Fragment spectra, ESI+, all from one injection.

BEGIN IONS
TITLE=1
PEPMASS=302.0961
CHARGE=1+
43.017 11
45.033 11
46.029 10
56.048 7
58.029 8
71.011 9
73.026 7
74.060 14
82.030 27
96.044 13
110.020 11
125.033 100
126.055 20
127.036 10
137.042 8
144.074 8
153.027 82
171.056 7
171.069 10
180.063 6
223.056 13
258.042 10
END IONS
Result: Likely formula C11H15N3O7 ([M+H]+, ion C11H16N3O7+). Estimated probability 0.79. The spectrum may be mixed. It comes off at 2.5 min. Collision energy 20.
Possible structures for C11H15N3O7 [M+H]+ (probability): 5-Carbamoylmethyl uridine, NC(=O)Cc1cn(C2OC(CO)C(O)C2O)c(=O)[nH]c1=O 0.29; O=CNCc1cn(C2OC(CO)C(O)C2O)c(=O)[nH]c1=O 0.28; other 0.43
Peak formulas, by exact mass: m/z 43.017 C2H3O+; m/z 45.033 C2H5O+; m/z 46.029 CH4NO+; m/z 56.048 C3H6N+; m/z 58.029 C2H4NO+; m/z 74.060 C3H8NO+; m/z 82.030 C4H4NO+; m/z 96.044 C5H6NO+; m/z 125.033 C5H5N2O2+; m/z 126.055 C6H8NO2+; m/z 153.027 C6H5N2O3+; m/z 180.063 C9H10NO3+; m/z 223.056 C6H11N2O7+ (loss of C5H5N)

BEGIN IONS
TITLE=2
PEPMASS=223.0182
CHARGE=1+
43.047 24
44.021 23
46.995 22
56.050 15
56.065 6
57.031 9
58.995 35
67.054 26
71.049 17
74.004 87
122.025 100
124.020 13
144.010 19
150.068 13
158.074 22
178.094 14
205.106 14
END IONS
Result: Tentative formulas, best first: C6H11N2O3S2+, score 0.23. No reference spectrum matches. It comes off at 2.6 min. Collision energy 20.

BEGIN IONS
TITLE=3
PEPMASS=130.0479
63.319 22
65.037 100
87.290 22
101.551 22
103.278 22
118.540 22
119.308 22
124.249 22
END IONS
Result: Ion formula probably C5H8NO3+. This scan alone may not settle the call. Much of the strong signal is not assigned to this ion. It comes off at 2.6 min. Collision energy 20.

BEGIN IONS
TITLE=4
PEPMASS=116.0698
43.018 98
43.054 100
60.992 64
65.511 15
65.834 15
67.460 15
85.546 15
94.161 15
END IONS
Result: Composition C5H10NO2+; not identified further. Estimated probability 1.00. It comes off at 2.5 min. Collision energy 20.
Peak formulas, by exact mass: m/z 43.018 C2H3O+ (loss of C3H7NO); m/z 43.054 C3H7+ (loss of C2H3NO2)

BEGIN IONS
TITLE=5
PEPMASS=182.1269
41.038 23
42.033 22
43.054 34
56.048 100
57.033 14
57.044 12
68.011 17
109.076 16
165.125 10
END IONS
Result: Tentative formulas, best first: C9H16N3O+, score 0.58. Under C9H16N3O+: fragments: 109.076 C6H9N2+, 68.011 C3H2NO+, 57.044 C2H5N2+, 57.033 C3H5O+, 56.048 C3H6N+, 43.054 C3H7+, 42.033 C2H4N+, 41.038 C3H5+. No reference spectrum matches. It comes off at 2.6 min. Collision energy 20.

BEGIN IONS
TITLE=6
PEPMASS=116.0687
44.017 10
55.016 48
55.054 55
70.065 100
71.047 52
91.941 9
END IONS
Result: Ion formula probably C5H10NO2+. Estimated probability 0.87. It comes off at 2.6 min. Collision energy 20.
Peak formulas, by exact mass: m/z 55.016 C3H3O+ (loss of C2H7NO); m/z 55.054 C4H7+ (loss of CH3NO2); m/z 70.065 C4H8N+ (loss of CH2O2); m/z 71.047 C4H7O+ (loss of CH3NO)

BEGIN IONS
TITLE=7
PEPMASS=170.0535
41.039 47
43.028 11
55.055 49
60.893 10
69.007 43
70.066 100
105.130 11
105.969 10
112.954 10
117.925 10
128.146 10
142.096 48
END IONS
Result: Fragments with one fitting formula: 69.007 C2HN2O+. No confident formula. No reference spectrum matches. It comes off at 2.6 min. Collision energy 20.

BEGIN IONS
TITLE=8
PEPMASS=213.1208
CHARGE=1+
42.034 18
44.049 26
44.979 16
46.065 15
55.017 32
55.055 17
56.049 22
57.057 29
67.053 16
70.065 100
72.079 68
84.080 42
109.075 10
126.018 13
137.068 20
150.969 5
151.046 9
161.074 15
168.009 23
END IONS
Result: Likely formula C10H16N2O3 ([M+H]+, ion C10H17N2O3+). This scan alone may not settle the call. Estimated probability 0.78. It comes off at 2.5 min. Collision energy 20.
Peak formulas, by exact mass: m/z 42.034 C2H4N+; m/z 44.049 C2H6N+; m/z 46.065 C2H8N+; m/z 55.017 C3H3O+; m/z 55.055 C4H7+; m/z 56.049 C3H6N+; m/z 67.053 C5H7+; m/z 70.065 C4H8N+; m/z 72.079 C4H10N+; m/z 84.080 C5H10N+; m/z 109.075 C6H9N2+; m/z 126.018 C5H4NO3+ (loss of C5H13N)

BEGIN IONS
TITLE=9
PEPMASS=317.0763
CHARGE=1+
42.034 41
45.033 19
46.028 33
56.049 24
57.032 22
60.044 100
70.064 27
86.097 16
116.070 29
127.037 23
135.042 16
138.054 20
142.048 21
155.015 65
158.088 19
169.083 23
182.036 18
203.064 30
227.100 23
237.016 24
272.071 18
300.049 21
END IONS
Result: Precursor loses NH3 to 300.049. Fragments with one fitting formula: 116.070 C5H10NO2+, 86.097 C5H12N+, 70.064 C4H8N+, 60.044 C2H6NO+, 57.032 C3H5O+, 56.049 C3H6N+, 45.033 C2H5O+, 42.034 C2H4N+. Often a marker: 86.097 (leucine or isoleucine immonium), 70.064 (proline immonium); isomers are possible. Tentative formulas, best first: C12H17N2O6S+, score 0.34. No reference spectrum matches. It comes off at 2.6 min. Collision energy 20.

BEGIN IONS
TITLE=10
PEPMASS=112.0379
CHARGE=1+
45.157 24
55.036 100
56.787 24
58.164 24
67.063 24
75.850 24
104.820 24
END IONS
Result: Composition C5H6NO2+; not identified further. This scan alone may not settle the call. Much of the strong signal is not assigned to this ion. It comes off at 2.5 min. Collision energy 20.

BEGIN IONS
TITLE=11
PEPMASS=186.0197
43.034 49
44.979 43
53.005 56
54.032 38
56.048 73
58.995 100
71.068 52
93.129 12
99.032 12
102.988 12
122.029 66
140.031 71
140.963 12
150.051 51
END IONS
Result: Ion formula probably C7H8NO3S+. May be an in-source fragment. It comes off at 2.5 min. Collision energy 20.

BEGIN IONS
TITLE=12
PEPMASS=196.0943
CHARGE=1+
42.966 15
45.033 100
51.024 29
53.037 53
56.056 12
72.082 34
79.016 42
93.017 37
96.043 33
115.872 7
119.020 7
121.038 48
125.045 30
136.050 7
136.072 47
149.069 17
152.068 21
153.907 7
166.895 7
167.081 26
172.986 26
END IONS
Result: Ion formula probably C10H14NO3+. This scan alone may not settle the call. Estimated probability 0.89. It comes off at 2.5 min. Collision energy 20.
Peak formulas, by exact mass: m/z 45.033 C2H5O+; m/z 51.024 C4H3+; m/z 53.037 C4H5+; m/z 72.082 C4H10N+; m/z 79.016 C5H3O+; m/z 96.043 C5H6NO+

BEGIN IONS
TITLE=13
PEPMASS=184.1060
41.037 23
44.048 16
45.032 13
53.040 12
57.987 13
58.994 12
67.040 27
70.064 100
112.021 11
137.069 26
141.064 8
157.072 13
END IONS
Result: Composition C8H14N3O2+; not identified further. This scan alone may not settle the call. Estimated probability 0.91. It comes off at 2.6 min. Collision energy 20.
Peak formulas, by exact mass: m/z 41.037 C3H5+; m/z 44.048 C2H6N+; m/z 45.032 C2H5O+; m/z 53.040 C4H5+; m/z 70.064 C4H8N+; m/z 137.069 C7H9N2O+ (loss of CH5NO); m/z 141.064 C6H9N2O2+ (loss of C2H5N)

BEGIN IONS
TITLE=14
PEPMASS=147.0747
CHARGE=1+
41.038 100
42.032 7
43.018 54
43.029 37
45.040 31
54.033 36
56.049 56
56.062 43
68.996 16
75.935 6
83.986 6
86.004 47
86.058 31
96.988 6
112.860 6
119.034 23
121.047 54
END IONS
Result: Ion formula probably C5H11N2O3+. This scan alone may not settle the call. Estimated probability 0.87. It comes off at 2.5 min. Collision energy 20.
Peak formulas, by exact mass: m/z 41.038 C3H5+; m/z 42.032 C2H4N+; m/z 43.018 C2H3O+; m/z 54.033 C3H4N+ (loss of C2H7NO3); m/z 56.049 C3H6N+ (loss of C2H5NO3); m/z 68.996 C3HO2+ (loss of C2H10N2O); m/z 86.058 C4H8NO+ (loss of CH3NO2)

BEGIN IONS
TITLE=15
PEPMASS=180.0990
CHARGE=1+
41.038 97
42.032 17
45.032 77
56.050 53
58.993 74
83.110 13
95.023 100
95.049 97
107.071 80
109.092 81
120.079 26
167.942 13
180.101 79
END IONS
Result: Likely formula C10H13NO2 ([M+H]+, ion C10H14NO2+). This scan alone may not settle the call. Estimated probability 0.85. It comes off at 2.5 min. Collision energy 20.
Possible structures for C10H13NO2 [M+H]+ (probability): Methyl 2-(dimethylamino)benzoate, COC(=O)c1ccccc1N(C)C 0.25; methyl 4-(dimethylamino)benzoate, COC(=O)c1ccc(N(C)C)cc1 0.04; other 0.71
Peak formulas, by exact mass: m/z 41.038 C3H5+; m/z 42.032 C2H4N+; m/z 45.032 C2H5O+; m/z 56.050 C3H6N+; m/z 95.049 C6H7O+ (loss of C4H7NO); m/z 120.079 C8H10N+ (loss of C2H4O2); m/z 180.101 C10H14NO2+ (precursor)

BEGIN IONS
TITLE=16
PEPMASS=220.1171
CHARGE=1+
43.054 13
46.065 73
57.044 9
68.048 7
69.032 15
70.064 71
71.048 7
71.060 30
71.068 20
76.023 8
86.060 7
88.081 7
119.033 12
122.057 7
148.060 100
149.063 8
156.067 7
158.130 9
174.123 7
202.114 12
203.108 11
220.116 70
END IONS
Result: Ion formula probably C9H18NO5+. This scan alone may not settle the call. Estimated probability 0.85. It comes off at 2.5 min. Collision energy 20.
Peak formulas, by exact mass: m/z 43.054 C3H7+; m/z 46.065 C2H8N+; m/z 68.048 C4H6N+; m/z 69.032 C4H5O+; m/z 70.064 C4H8N+; m/z 71.048 C4H7O+; m/z 86.060 C4H8NO+; m/z 119.033 C4H7O4+; m/z 148.060 C5H10NO4+ (loss of C4H8O); m/z 220.116 C9H18NO5+ (precursor)

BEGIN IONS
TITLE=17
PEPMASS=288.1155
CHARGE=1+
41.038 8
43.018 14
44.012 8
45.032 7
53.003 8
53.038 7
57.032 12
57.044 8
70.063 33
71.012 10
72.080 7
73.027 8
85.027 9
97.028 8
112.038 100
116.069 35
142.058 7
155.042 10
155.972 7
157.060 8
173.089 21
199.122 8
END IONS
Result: Fragments with one fitting formula: 116.069 C5H10NO2+, 73.027 C3H5O2+, 72.080 C4H10N+, 71.012 C3H3O2+, 70.063 C4H8N+, 57.044 C2H5N2+, 57.032 C3H5O+, 45.032 C2H5O+, 43.018 C2H3O+, 41.038 C3H5+. Often a marker: 70.063 (proline immonium); isomers are possible. No confident formula. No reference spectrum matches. The spectrum may be mixed. It comes off at 2.6 min. Collision energy 20.

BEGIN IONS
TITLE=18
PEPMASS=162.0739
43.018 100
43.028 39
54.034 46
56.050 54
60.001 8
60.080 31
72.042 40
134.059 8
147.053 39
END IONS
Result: Ion formula probably C6H12NO4+. Estimated probability 0.75. It comes off at 2.4 min. Collision energy 20.
Peak formulas, by exact mass: m/z 43.018 C2H3O+; m/z 54.034 C3H4N+; m/z 56.050 C3H6N+; m/z 60.080 C3H10N+; m/z 72.042 C3H6NO+ (loss of C3H6O3)

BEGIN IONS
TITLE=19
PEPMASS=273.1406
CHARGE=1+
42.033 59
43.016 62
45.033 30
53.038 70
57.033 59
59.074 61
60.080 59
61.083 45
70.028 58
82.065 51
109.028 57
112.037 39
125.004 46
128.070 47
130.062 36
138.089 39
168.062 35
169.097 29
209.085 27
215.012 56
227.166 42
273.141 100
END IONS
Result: Fragments with one fitting formula: 82.065 C5H8N+, 70.028 C3H4NO+, 60.080 C3H10N+, 57.033 C3H5O+, 45.033 C2H5O+, 43.016 C2H3O+, 42.033 C2H4N+. No confident formula. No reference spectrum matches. It comes off at 2.6 min. Collision energy 20.

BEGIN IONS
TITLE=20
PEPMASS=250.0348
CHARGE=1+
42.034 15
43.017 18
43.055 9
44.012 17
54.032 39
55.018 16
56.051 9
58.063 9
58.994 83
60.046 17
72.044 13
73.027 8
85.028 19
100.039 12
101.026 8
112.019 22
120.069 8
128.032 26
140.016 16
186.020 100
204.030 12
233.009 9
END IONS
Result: Ion formula probably C8H12NO6S+. Class: Carboxylic acids and derivatives. This scan alone may not settle the call. Estimated probability 0.85. It comes off at 2.5 min. Collision energy 20.
Peak formulas, by exact mass: m/z 42.034 C2H4N+; m/z 43.017 C2H3O+; m/z 43.055 C3H7+; m/z 44.012 CH2NO+; m/z 54.032 C3H4N+; m/z 55.018 C3H3O+; m/z 58.063 C3H8N+; m/z 58.994 C2H3S+; m/z 60.046 C2H6NO+; m/z 72.044 C3H6NO+; m/z 73.027 C3H5O2+; m/z 85.028 C4H5O2+; m/z 100.039 C4H6NO2+; m/z 140.016 C6H6NOS+; m/z 186.020 C7H8NO3S+ (loss of CH2O2 + H2O); m/z 204.030 C7H10NO4S+ (loss of CH2O2); m/z 233.009 C8H9O6S+ (loss of NH3)

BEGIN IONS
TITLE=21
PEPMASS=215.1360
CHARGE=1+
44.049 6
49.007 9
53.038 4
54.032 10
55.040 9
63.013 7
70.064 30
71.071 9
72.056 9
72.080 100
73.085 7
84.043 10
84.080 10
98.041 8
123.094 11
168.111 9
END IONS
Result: Likely formula C10H18N2O3 ([M+H]+, ion C10H19N2O3+). Class: Carboxylic acids and derivatives. This scan alone may not settle the call. Estimated probability 0.92. The spectrum may be mixed. It comes off at 2.6 min. Collision energy 20.
Possible structures for C10H18N2O3 [M+H]+ (probability): CC(C(=O)N1CCCC1C(=O)O)N(C)C 0.11; other 0.89
Peak formulas, by exact mass: m/z 44.049 C2H6N+; m/z 49.007 C4H+; m/z 53.038 C4H5+; m/z 54.032 C3H4N+; m/z 70.064 C4H8N+; m/z 72.080 C4H10N+; m/z 84.043 C4H6NO+; m/z 84.080 C5H10N+

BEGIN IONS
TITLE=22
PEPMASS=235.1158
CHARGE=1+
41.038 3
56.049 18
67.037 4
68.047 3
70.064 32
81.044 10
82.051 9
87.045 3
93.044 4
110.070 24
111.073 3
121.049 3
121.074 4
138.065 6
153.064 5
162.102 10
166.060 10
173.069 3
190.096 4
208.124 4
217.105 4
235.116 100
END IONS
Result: [M+H]+ of C11H14N4O2; best candidate, uncertain: Cyclo(his-pro), O=C1C(Cc2cnc[nH]2)N=C(O)C2CCCN12. Class: Carboxylic acids and derivatives. Estimated probability 0.61. It comes off at 2.4 min. Collision energy 20.
Possible structures for C11H14N4O2 [M+H]+ (probability): Cyclo(his-pro), O=C1C(Cc2cnc[nH]2)N=C(O)C2CCCN12 0.61; other 0.39
Peak formulas, by exact mass: m/z 41.038 C3H5+; m/z 56.049 C3H6N+; m/z 68.047 C4H6N+; m/z 70.064 C4H8N+; m/z 81.044 C4H5N2+; m/z 87.045 C4H7O2+; m/z 93.044 C5H5N2+; m/z 110.070 C5H8N3+; m/z 121.049 C5H5N4+; m/z 121.074 C7H9N2+; m/z 138.065 C6H8N3O+ (loss of C5H7NO); m/z 153.064 C7H9N2O2+ (loss of C4H6N2); m/z 162.102 C9H12N3+ (loss of C2H3NO2); m/z 166.060 C7H8N3O2+ (loss of C4H7N); m/z 173.069 C10H9N2O+ (loss of CH6N2O); m/z 190.096 C10H12N3O+ (loss of CH3NO); m/z 217.105 C11H13N4O+ (loss of H2O); m/z 235.116 C11H15N4O2+ (precursor)

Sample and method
Organism or sample type: Homo sapiens
MS platform: Bruker TIMS tof MS
Sample metadata: material: urine; extract: FASP filtrate; factor: Metabolite peak Area; sample source: Urine; chromatography: Reversed phase; Bruker Intensity Solo 1.8 C18-2 (2.1 × 100 mm 1.8 μm 90 Å)
Dataset: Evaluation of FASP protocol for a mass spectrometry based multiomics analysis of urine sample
